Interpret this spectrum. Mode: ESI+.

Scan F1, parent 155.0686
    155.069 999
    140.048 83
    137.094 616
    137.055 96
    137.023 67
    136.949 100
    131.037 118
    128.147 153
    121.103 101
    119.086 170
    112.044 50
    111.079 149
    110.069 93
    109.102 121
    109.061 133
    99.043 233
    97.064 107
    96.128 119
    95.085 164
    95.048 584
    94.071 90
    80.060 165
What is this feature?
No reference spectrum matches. No confident formula. Precursor loses CO2 to 111.079. By mass alone: 95.085 C7H11+. RT 1.9 min.

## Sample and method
Species named by the depositors: Homo sapiens
Acquired on: maXis
Preparation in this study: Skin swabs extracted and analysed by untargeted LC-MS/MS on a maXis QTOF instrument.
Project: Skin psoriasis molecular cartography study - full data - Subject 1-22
